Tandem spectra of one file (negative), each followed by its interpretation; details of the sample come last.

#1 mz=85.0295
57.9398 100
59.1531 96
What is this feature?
Best ion formula, uncertain: C4H5O2-. May be an in-source fragment. It comes off at 9.5 min. Energy setting: 10.

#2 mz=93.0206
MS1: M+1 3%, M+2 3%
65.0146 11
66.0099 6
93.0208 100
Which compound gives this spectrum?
Likely formula C3H2N4 ([M-H]-, ion C3HN4-). It comes off at 9.3 min. Energy setting: 40.

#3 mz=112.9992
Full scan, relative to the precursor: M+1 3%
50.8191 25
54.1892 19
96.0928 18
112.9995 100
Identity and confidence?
Best ion formula, uncertain: C3HN2O3-. This scan alone may not settle the call. It comes off at 9.5 min. Energy setting: 40.

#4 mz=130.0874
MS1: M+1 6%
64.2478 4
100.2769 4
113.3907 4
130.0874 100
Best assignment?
Ion formula C6H12NO2-; adduct and structure open. This scan alone may not settle the call. It comes off at 9.0 min. Energy setting: 20.

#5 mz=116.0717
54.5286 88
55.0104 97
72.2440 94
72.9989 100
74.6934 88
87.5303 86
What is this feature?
Best ion formula, uncertain: C5H10NO2-. This scan alone may not settle the call. Some main peaks are unassigned, so the spectrum may be mixed. It comes off at 9.5 min. Energy setting: 30.

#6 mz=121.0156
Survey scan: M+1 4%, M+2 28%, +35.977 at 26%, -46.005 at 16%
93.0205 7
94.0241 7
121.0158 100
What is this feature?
Best ion formula, uncertain: C4HN4O-. This scan alone may not settle the call. (p = 0.71). It comes off at 9.3 min. Energy setting: 40.

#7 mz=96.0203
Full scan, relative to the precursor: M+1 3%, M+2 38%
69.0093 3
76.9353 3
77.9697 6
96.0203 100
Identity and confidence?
Best ion formula, uncertain: C3H2N3O-. It comes off at 9.0 min. Energy setting: 40.

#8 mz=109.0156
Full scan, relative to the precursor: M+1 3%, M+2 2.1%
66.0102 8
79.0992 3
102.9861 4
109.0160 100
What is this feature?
Best ion formula, uncertain: C3HN4O-. (p = 0.58). It comes off at 9.6 min. Energy setting: 40.

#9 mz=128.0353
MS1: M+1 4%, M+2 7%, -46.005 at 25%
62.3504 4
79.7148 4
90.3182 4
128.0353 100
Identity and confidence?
Best ion formula, uncertain: C5H6NO3-. This scan alone may not settle the call. It comes off at 9.0 min. Energy setting: 20.

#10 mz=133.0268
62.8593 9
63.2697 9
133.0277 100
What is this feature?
Best ion formula, uncertain: C4HN6-. This scan alone may not settle the call. The spectrum may be mixed. It comes off at 9.7 min. Energy setting: 40.

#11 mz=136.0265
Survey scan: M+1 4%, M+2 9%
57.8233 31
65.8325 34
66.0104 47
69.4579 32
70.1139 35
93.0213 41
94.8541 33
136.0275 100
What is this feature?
Ion formula C4H2N5O-; adduct and structure open. It comes off at 9.6 min. Energy setting: 40.

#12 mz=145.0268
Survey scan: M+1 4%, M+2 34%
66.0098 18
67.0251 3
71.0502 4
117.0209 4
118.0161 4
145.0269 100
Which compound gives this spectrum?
Likely formula C5H2N6 ([M-H]-, ion C5HN6-). It comes off at 9.2 min. Energy setting: 40.

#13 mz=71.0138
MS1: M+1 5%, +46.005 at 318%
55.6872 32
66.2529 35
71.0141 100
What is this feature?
Ion formula C3H3O2-; adduct and structure open. May be an in-source fragment. It comes off at 9.2 min. Energy setting: 30.

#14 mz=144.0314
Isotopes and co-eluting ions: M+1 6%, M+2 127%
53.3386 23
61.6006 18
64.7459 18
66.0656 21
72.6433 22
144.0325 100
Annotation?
Ion formula C6H2N5-; adduct and structure open. This scan alone may not settle the call. Some main peaks are unassigned, so the spectrum may be mixed. It comes off at 9.7 min. Energy setting: 40.

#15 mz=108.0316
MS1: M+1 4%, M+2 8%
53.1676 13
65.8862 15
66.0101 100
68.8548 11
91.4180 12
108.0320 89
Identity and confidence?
Likely formula C3H3N5 ([M-H]-, ion C3H2N5-). This scan alone may not settle the call. (p = 0.83). It comes off at 9.6 min. Energy setting: 40.

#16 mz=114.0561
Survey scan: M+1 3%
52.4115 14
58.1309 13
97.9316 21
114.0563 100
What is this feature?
Best ion formula, uncertain: C5H8NO2-. This scan alone may not settle the call. It comes off at 9.1 min. Energy setting: 40.

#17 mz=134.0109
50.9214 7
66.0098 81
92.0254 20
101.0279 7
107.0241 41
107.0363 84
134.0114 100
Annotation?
Unassigned. The spectrum may be mixed. It comes off at 9.1 min. Energy setting: 40.

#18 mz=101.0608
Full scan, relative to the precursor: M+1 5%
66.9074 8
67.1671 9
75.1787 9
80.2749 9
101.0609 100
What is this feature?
Ion formula C5H9O2-; adduct and structure open. This scan alone may not settle the call. It comes off at 9.1 min. Energy setting: 50.

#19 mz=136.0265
61.9884 55
65.0146 10 C3HN2- loss of CHN3O
66.0096 18
93.0208 55
109.0161 21
109.9425 11
136.0268 100 precursor
Annotation?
Ion formula C4H2N5O-; adduct and structure open. (p = 1.00) The spectrum may be mixed. It comes off at 9.3 min. Energy setting: 40.

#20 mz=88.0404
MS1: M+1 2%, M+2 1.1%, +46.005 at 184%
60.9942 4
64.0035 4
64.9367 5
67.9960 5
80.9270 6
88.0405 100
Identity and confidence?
Best ion formula, uncertain: C3H6NO2-. It comes off at 9.1 min. Energy setting: 40.

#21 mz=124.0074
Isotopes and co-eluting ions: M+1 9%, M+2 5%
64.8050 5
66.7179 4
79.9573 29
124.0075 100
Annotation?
Likely formula C2H7NO3S ([M-H]-, ion C2H6NO3S-). This scan alone may not settle the call. (p = 0.91). It comes off at 9.4 min. Energy setting: 30.
Ranked candidates for C2H7NO3S [M-H]-: Taurine, NCCS(=O)(=O)O (0.43); dimethylsulfamic acid, CN(C)S(=O)(=O)O (0.04); none of these (0.53)

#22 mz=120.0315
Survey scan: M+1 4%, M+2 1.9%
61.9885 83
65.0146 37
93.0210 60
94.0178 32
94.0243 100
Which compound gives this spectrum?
Best ion formula, uncertain: C4H2N5-. Some main peaks are unassigned, so the spectrum may be mixed. It comes off at 9.4 min. Energy setting: 40.

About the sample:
Instrument: Thermo Orbitrap Exploris 120
Run type: pooled QC
Run details: material: Colon; chromatography: HILIC; Premier ZHILIC column (2.1 × 100 mm, 1.7 μm)
Project: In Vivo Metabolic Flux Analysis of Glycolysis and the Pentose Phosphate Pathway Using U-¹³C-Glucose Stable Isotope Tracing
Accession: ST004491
